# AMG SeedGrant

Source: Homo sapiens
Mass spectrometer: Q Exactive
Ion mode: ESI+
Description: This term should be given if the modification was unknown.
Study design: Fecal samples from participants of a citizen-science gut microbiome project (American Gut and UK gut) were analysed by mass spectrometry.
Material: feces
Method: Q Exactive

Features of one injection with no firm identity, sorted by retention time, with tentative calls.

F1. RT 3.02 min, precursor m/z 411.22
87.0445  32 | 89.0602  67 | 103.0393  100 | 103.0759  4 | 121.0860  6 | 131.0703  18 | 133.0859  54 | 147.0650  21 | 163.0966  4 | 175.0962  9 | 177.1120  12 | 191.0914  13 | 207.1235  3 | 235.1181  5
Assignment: Fragments with one fitting formula: 121.0860 C5H13O3+, 103.0393 C4H7O3+, 89.0602 C4H9O2+, 87.0445 C4H7O2+. No confident formula. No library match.

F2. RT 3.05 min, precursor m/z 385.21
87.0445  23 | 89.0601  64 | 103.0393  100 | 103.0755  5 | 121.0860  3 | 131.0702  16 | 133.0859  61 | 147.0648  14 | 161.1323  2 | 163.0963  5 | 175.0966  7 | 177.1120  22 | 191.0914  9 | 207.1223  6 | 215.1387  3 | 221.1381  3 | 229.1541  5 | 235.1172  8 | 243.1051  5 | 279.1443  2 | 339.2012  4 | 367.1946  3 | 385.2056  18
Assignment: Fragments with one fitting formula: 103.0393 C4H7O3+, 89.0601 C4H9O2+, 87.0445 C4H7O2+. No confident formula. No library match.

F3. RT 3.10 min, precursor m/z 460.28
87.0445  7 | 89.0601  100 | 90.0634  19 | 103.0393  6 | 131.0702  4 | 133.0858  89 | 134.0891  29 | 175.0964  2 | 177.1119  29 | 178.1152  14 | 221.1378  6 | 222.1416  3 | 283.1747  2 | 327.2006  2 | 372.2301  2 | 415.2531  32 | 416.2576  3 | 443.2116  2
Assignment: [M+H]+ of C20H42O11; best candidate, uncertain: decaethylene glycol, OCCOCCOCCOCCOCCOCCOCCOCCOCCOCCO. What was isolated is the M+1 isotope of that ion.
